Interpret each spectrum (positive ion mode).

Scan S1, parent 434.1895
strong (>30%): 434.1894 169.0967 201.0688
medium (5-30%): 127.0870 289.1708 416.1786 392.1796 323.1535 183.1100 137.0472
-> Tentative composition C17H32N5O4S2+. Elutes at 1.3 min.
Fragment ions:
- 127.0870 = C6H11N2O+
- 137.0472 = C7H7NO2+•
- 169.0967 = C8H13N2O2+
- 183.1100 = C4H15N4O4+
- 201.0688 = C8H13N2O2S+
- 289.1708 = C12H25N4O2S+
- 323.1535 = C15H23N4O2S+
- 392.1796 = C15H30N5O3S2+ loss of C2H2O
- 416.1786 = C17H30N5O3S2+ loss of H2O
- 434.1894 = C17H32N5O4S2+ (precursor)

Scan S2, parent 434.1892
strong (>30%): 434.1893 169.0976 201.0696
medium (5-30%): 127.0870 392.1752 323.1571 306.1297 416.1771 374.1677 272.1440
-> C17H32N5O4S2+; most likely C17H31N5O4S2 as [M+H]+. No structure assigned. A better scan would help confirm this. Elutes at 1.4 min.
Fragment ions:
- 127.0870 = C6H11N2O+
- 169.0976 = C8H13N2O2+
- 272.1440 = C12H22N3O2S+
- 306.1297 = C12H24N3O2S2+
- 323.1571 = C12H27N4O2S2+
- 374.1677 = C15H28N5O2S2+ loss of C2H4O2
- 434.1893 = C17H32N5O4S2+ (precursor)

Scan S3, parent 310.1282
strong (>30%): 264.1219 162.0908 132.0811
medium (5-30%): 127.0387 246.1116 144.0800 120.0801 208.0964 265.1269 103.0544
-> Tentative composition C15H20NO6+. Class: Carboxylic acids and derivatives. Elutes at 2.8 min.
Fragment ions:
- 103.0544 = C8H7+
- 120.0801 = C8H10N+
- 127.0387 = C6H7O3+
- 132.0811 = C9H10N+
- 162.0908 = C10H12NO+
- 208.0964 = C11H14NO3+

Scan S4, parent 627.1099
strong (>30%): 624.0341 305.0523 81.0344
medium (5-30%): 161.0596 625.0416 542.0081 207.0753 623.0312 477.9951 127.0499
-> Tentative composition C20H29N4O15P2+. Much of the strong signal is not assigned to this ion. Elutes at 2.9 min.

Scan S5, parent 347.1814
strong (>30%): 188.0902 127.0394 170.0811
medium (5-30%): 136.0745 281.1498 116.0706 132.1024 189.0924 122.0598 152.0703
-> Fragments with one fitting formula: 132.1024 C6H14NO2+, 127.0394 C6H7O3+, 116.0706 C5H10NO2+. Formula: undetermined. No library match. Elutes at 3.2 min.

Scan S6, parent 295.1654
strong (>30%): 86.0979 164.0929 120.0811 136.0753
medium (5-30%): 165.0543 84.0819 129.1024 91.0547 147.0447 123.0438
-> Ion formula C15H23N2O4+; adduct and structure open. Elutes at 3.3 min.
Fragment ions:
- 84.0819 = C5H10N+
- 91.0547 = C7H7+
- 120.0811 = C8H10N+
- 123.0438 = C7H7O2+
- 129.1024 = C6H13N2O+
- 136.0753 = C8H10NO+
- 147.0447 = C9H7O2+
- 164.0929 = C6H14NO4+
- 165.0543 = C9H9O3+

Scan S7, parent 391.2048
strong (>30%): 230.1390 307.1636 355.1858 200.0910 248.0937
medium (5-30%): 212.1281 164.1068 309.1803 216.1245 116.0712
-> C17H31N2O8+; most likely C17H30N2O8 as [M+H]+. No structure assigned. Elutes at 3.3 min.
Fragment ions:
- 116.0712 = C5H10NO2+
- 164.1068 = C10H14NO+
- 212.1281 = C11H18NO3+
- 216.1245 = C10H18NO4+
- 230.1390 = C11H20NO4+
- 309.1803 = C16H25N2O4+ loss of CH6O4
- 355.1858 = C17H27N2O6+ loss of 2 H2O
Chance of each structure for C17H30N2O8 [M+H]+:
- 0.17 CC(C)CC(NCC(=O)C(O)C(O)C(O)CO)C(=O)N1CCCC1C(=O)O (in silico)
- 0.03 CCC(C)C(NCC(=O)C(O)C(O)C(O)CO)C(=O)N1CCCC1C(=O)O (in silico)
- 0.80 something else

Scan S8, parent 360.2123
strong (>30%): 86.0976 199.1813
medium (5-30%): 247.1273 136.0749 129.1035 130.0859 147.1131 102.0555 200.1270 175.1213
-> [M+H]+ of C16H29N3O6; a weak lead is Leu-Val-Glu, CC(C)CC(N)C(=O)NC(C(=O)NC(CCC(=O)O)C(=O)O)C(C)C or something close to it. A better scan would help confirm this. Elutes at 3.3 min.
Fragment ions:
- 86.0976 = C5H12N+
- 102.0555 = C4H8NO2+
- 129.1035 = C6H13N2O+
- 130.0859 = C6H12NO2+
- 147.1131 = C6H15N2O2+
- 199.1813 = C11H23N2O+
Chance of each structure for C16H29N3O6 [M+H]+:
- 0.07 Leu-Val-Glu, CC(C)CC(N)C(=O)NC(C(=O)NC(CCC(=O)O)C(=O)O)C(C)C
- 0.06 Ile-Val-Glu, CCC(C)C(N)C(=O)NC(C(=O)NC(CCC(=O)O)C(=O)O)C(C)C
- 0.87 something else

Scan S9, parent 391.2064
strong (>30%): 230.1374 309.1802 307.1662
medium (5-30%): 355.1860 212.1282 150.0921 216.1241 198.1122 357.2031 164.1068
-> C17H31N2O8+; most likely C17H30N2O8 as [M+H]+. No structure assigned. Class: Carboxylic acids and derivatives. Elutes at 3.3 min.
Fragment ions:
- 150.0921 = C9H12NO+
- 164.1068 = C10H14NO+
- 198.1122 = C10H16NO3+
- 212.1282 = C11H18NO3+
- 216.1241 = C10H18NO4+
- 307.1662 = C16H23N2O4+ loss of CH8O4
- 309.1802 = C16H25N2O4+ loss of CH6O4
- 355.1860 = C17H27N2O6+ loss of 2 H2O
Chance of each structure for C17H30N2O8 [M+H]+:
- 0.12 CC(C)CC(NCC(=O)C(O)C(O)C(O)CO)C(=O)N1CCCC1C(=O)O (in silico)
- 0.04 CCC(C)C(NCC(=O)C(O)C(O)C(O)CO)C(=O)N1CCCC1C(=O)O (in silico)
- 0.84 something else

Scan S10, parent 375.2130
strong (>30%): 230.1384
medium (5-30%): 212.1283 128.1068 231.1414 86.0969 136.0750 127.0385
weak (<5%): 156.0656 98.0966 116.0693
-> Fragments with one fitting formula: 86.0969 C5H12N+. Formula: undetermined. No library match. Elutes at 3.4 min.

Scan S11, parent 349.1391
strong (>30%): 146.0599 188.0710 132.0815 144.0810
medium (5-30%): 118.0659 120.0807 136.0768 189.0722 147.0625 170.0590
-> C17H21N2O6+; most likely C17H20N2O6 as [M+H]+. No structure assigned. Elutes at 3.4 min.
Fragment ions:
- 118.0659 = C8H8N+
- 120.0807 = C8H10N+
- 132.0815 = C9H10N+
- 136.0768 = C8H10NO+
- 144.0810 = C10H10N+
- 146.0599 = C9H8NO+
- 188.0710 = C11H10NO2+

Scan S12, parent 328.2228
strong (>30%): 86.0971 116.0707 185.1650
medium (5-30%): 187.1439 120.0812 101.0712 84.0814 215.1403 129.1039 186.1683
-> [M+H]+ of C16H29N3O4; a weak lead is Leu-Val-Pro, CC(C)CC(N)C(=O)NC(C(=O)N1CCCC1C(=O)O)C(C)C or something close to it. Class: Carboxylic acids and derivatives. Elutes at 3.5 min.
Fragment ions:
- 84.0814 = C5H10N+
- 86.0971 = C5H12N+
- 101.0712 = C4H9N2O+
- 116.0707 = C5H10NO2+
- 120.0812 = C8H10N+
- 185.1650 = C10H21N2O+
- 187.1439 = C9H19N2O2+
- 215.1403 = C10H19N2O3+
Chance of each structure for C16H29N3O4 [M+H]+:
- 0.10 Ile-Val-Pro, CCC(C)C(N)C(=O)NC(C(=O)N1CCCC1C(=O)O)C(C)C
- 0.08 Val-Ile-Pro, CCC(C)C(NC(=O)C(N)C(C)C)C(=O)N1CCCC1C(=O)O
- 0.06 Leu-Val-Pro, CC(C)CC(N)C(=O)NC(C(=O)N1CCCC1C(=O)O)C(C)C
- 0.04 Val-Leu-Pro, CC(C)CC(NC(=O)C(N)C(C)C)C(=O)N1CCCC1C(=O)O
- 0.72 something else

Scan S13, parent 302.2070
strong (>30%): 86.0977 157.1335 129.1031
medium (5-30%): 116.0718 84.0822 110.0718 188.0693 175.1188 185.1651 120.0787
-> C14H28N3O4+; most likely C14H27N3O4 as [M+H]+. No structure assigned. A better scan would help confirm this. Elutes at 3.5 min.
Fragment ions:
- 110.0718 = C5H8N3+
- 116.0718 = C5H10NO2+
- 129.1031 = C6H13N2O+
- 157.1335 = C8H17N2O+
- 185.1651 = C10H21N2O+
Chance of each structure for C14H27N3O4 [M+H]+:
- 0.12 Leu-Gly-Ile, CCC(C)C(NC(=O)CNC(=O)C(N)CC(C)C)C(=O)O
- 0.11 Ile-Gly-Ile, CCC(C)C(N)C(=O)NCC(=O)NC(C(=O)O)C(C)CC
- 0.08 Ile-Ala-Val, CCC(C)C(N)C(=O)NC(C)C(=O)NC(C(=O)O)C(C)C
- 0.07 Leu-Val-Ala, CC(C)CC(N)C(=O)NC(C(=O)NC(C)C(=O)O)C(C)C
- 0.06 Val-Ile-Ala, CCC(C)C(NC(=O)C(N)C(C)C)C(=O)NC(C)C(=O)O
- 0.56 something else

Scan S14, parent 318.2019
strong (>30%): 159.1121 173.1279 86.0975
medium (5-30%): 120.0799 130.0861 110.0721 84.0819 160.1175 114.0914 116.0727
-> Ion formula C14H28N3O5+; adduct and structure open. A better scan would help confirm this. Elutes at 3.6 min.

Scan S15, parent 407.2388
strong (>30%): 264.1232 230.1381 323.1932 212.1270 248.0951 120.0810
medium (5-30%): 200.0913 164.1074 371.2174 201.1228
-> Tentative composition C18H35N2O8+. This ion alone may not settle the call. Elutes at 3.7 min.
Fragment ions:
- 120.0810 = C8H10N+
- 164.1074 = C10H14NO+
- 200.0913 = C9H14NO4+
- 201.1228 = C9H17N2O3+
- 230.1381 = C11H20NO4+
- 371.2174 = C18H31N2O6+ loss of 2 H2O

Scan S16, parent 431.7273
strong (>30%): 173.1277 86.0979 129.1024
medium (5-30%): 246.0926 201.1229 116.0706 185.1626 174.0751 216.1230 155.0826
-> Fragments with one fitting formula: 116.0706 C5H10NO2+. Formula: undetermined. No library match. Elutes at 3.7 min.

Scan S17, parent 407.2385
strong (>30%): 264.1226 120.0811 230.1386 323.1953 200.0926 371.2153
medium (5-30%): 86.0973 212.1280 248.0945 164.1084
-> Tentative composition C18H35N2O8+. This ion alone may not settle the call. Elutes at 3.7 min.
Fragment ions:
- 86.0973 = C5H12N+
- 120.0811 = C8H10N+
- 200.0926 = C9H14NO4+
- 212.1280 = C11H18NO3+
- 230.1386 = C11H20NO4+

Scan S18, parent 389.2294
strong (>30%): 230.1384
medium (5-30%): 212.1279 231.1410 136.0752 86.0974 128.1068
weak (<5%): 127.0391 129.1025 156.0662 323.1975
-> C18H33N2O7+; most likely C18H32N2O7 as [M+H]+. No structure assigned. Elutes at 3.7 min.
Fragment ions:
- 86.0974 = C5H12N+
- 127.0391 = C6H7O3+
- 128.1068 = C7H14NO+
- 136.0752 = C8H10NO+
- 212.1279 = C11H18NO3+
- 230.1384 = C11H20NO4+

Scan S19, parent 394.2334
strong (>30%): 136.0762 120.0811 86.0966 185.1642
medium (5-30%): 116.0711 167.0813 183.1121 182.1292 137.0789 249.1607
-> C20H32N3O5+; most likely C20H31N3O5 as [M+H]+. No structure assigned. Elutes at 3.7 min.
Fragment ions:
- 86.0966 = C5H12N+
- 116.0711 = C5H10NO2+
- 120.0811 = C8H10N+
- 136.0762 = C8H10NO+
- 167.0813 = C8H11N2O2+
- 182.1292 = C9H16N3O+
- 249.1607 = C14H21N2O2+

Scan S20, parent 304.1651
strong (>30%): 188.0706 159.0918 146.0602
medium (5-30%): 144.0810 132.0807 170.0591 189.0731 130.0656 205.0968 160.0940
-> [M+H]+ of C16H21N3O3; a weak lead is Val-trp, CC(C)C(N)C(=O)NC(Cc1c[nH]c2ccccc12)C(=O)O or something close to it. Class: Carboxylic acids and derivatives. Elutes at 3.7 min.
Fragment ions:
- 130.0656 = C9H8N+
- 132.0807 = C9H10N+
- 144.0810 = C10H10N+
- 146.0602 = C9H8NO+
- 159.0918 = C10H11N2+
- 188.0706 = C11H10NO2+
- 205.0968 = C11H13N2O2+ loss of C5H9NO
Chance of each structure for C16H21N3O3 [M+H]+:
- 0.62 Val-trp, CC(C)C(N)C(=O)NC(Cc1c[nH]c2ccccc12)C(=O)O
- 0.07 2-(2-aminopentanoylamino)-3-(1H-indol-3-yl)propanoic acid, CCCC(N)C(=O)NC(Cc1c[nH]c2ccccc12)C(=O)O
- 0.04 tryptophylvaline, CC(C)C(NC(=O)C(N)Cc1c[nH]c2ccccc12)C(=O)O
- 0.27 something else

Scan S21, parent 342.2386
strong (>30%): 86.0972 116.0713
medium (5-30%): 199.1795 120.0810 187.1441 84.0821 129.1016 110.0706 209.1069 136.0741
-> [M+H]+ of C17H31N3O4; a weak lead is Ile-Ile-Pro, CCC(C)C(N)C(=O)NC(C(=O)N1CCCC1C(=O)O)C(C)CC or something close to it. Class: Carboxylic acids and derivatives. Elutes at 3.8 min.
Fragment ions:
- 86.0972 = C5H12N+
- 110.0706 = C5H8N3+
- 116.0713 = C5H10NO2+
- 120.0810 = C8H10N+
- 129.1016 = C6H13N2O+
- 187.1441 = C9H19N2O2+
Chance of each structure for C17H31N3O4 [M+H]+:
- 0.24 Ile-Ile-Pro, CCC(C)C(N)C(=O)NC(C(=O)N1CCCC1C(=O)O)C(C)CC
- 0.08 Ile-Leu-Pro, CCC(C)C(N)C(=O)NC(CC(C)C)C(=O)N1CCCC1C(=O)O
- 0.05 Leu-Ile-Pro, CCC(C)C(NC(=O)C(N)CC(C)C)C(=O)N1CCCC1C(=O)O
- 0.05 Leu-Leu-Pro, CC(C)CC(N)C(=O)NC(CC(C)C)C(=O)N1CCCC1C(=O)O
- 0.58 something else

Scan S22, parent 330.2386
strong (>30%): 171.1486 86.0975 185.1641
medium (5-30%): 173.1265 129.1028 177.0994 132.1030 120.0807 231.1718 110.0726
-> C16H32N3O4+; most likely C16H31N3O4 as [M+H]+. No structure assigned. A better scan would help confirm this. Elutes at 3.8 min.
Fragment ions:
- 86.0975 = C5H12N+
- 120.0807 = C8H10N+
- 129.1028 = C6H13N2O+
- 132.1030 = C6H14NO2+
- 231.1718 = C11H23N2O3+ loss of C5H9NO

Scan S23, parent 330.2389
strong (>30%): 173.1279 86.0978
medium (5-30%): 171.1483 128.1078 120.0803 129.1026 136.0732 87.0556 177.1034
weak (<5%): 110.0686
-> C16H32N3O4+; most likely C16H31N3O4 as [M+H]+. No structure assigned. A better scan would help confirm this. Elutes at 3.9 min.
Fragment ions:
- 87.0556 = C3H7N2O+
- 120.0803 = C8H10N+
- 128.1078 = C7H14NO+
- 129.1026 = C6H13N2O+
- 173.1279 = C8H17N2O2+
- 177.1034 = C10H13N2O+

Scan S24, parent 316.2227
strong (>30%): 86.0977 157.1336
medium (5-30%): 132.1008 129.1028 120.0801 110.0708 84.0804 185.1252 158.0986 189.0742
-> Ion formula C15H30N3O4+; adduct and structure open. A better scan would help confirm this. Elutes at 3.9 min.

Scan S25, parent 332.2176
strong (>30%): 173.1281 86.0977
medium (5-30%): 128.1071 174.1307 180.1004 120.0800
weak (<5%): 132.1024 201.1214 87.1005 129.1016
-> C15H30N3O5+; most likely C15H29N3O5 as [M+H]+. No structure assigned. A better scan would help confirm this. Elutes at 3.9 min.
Fragment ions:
- 128.1071 = C7H14NO+
- 132.1024 = C6H14NO2+
- 173.1281 = C8H17N2O2+
Chance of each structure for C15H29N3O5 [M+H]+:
- 0.10 Ile-Ser-Ile, CCC(C)C(N)C(=O)NC(CO)C(=O)NC(C(=O)O)C(C)CC
- 0.05 Leu-Ser-Leu, CC(C)CC(N)C(=O)NC(CO)C(=O)NC(CC(C)C)C(=O)O
- 0.04 Ile-Ser-Leu, CCC(C)C(N)C(=O)NC(CO)C(=O)NC(CC(C)C)C(=O)O
- 0.04 Leu-Ser-Ile, CCC(C)C(NC(=O)C(CO)NC(=O)C(N)CC(C)C)C(=O)O
- 0.77 something else

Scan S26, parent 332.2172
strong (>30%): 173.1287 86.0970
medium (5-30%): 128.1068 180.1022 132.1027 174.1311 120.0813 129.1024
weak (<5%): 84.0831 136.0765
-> [M+H]+ of C15H29N3O5; a weak lead is Ser-Ile-Leu, CCC(C)C(NC(=O)C(N)CO)C(=O)NC(CC(C)C)C(=O)O or something close to it. Class: Carboxylic acids and derivatives. Elutes at 3.9 min.
Fragment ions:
- 86.0970 = C5H12N+
- 120.0813 = C8H10N+
- 128.1068 = C7H14NO+
- 129.1024 = C6H13N2O+
- 132.1027 = C6H14NO2+
- 173.1287 = C8H17N2O2+
- 180.1022 = C10H14NO2+
Chance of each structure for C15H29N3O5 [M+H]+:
- 0.16 Ser-Ile-Ile, CCC(C)C(NC(=O)C(NC(=O)C(N)CO)C(C)CC)C(=O)O
- 0.10 Ser-Ile-Leu, CCC(C)C(NC(=O)C(N)CO)C(=O)NC(CC(C)C)C(=O)O
- 0.04 Ser-Leu-Leu, CC(C)CC(NC(=O)C(CC(C)C)NC(=O)C(N)CO)C(=O)O
- 0.04 Ser-Leu-Ile, CCC(C)C(NC(=O)C(CC(C)C)NC(=O)C(N)CO)C(=O)O
- 0.66 something else

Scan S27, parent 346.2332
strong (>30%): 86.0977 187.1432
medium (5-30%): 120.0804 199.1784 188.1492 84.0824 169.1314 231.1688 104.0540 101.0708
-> Ion formula C16H32N3O5+; adduct and structure open. A better scan would help confirm this. Elutes at 4.0 min.

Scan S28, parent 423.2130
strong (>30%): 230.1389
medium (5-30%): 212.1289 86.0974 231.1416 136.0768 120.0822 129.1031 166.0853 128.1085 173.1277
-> Fragments with one fitting formula: 136.0768 C8H10NO+, 129.1031 C6H13N2O+, 86.0974 C5H12N+. Formula: undetermined. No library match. Elutes at 4.0 min.

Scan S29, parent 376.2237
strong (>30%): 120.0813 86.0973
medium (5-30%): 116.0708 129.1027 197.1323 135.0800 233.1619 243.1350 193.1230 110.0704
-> Fragments with one fitting formula: 129.1027 C6H13N2O+, 120.0813 C8H10N+, 116.0708 C5H10NO2+, 86.0973 C5H12N+. Formula candidates: C20H30N3O4+ (score 0.10, explains 78%). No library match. Elutes at 4.0 min.

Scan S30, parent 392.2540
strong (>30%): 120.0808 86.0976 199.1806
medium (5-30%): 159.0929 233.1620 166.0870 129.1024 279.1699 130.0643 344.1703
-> C21H34N3O4+; most likely C21H33N3O4 as [M+H]+. No structure assigned. Elutes at 4.3 min.
Fragment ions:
- 86.0976 = C5H12N+
- 120.0808 = C8H10N+
- 129.1024 = C6H13N2O+
- 159.0929 = C10H11N2+
- 166.0870 = C9H12NO2+
- 199.1806 = C11H23N2O+
- 279.1699 = C15H23N2O3+
Chance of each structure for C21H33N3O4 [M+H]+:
- 0.08 Leu-Leu-Phe, CC(C)CC(N)C(=O)NC(CC(C)C)C(=O)NC(Cc1ccccc1)C(=O)O
- 0.04 Ile-Leu-Phe, CCC(C)C(N)C(=O)NC(CC(C)C)C(=O)NC(Cc1ccccc1)C(=O)O
- 0.03 Leu-Ile-Phe, CCC(C)C(NC(=O)C(N)CC(C)C)C(=O)NC(Cc1ccccc1)C(=O)O
- 0.85 something else

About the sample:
Species: Kyphosus vaigiensis
Mass spectrometer: maXis
Preparation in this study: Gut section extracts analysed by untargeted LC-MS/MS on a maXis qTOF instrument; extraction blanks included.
Setting: farmed
Treatment: Gracilaria diet
Material: hindgut
Data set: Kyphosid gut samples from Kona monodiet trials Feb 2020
Keywords: fish, seaweed, digestion, metabolomics
Repository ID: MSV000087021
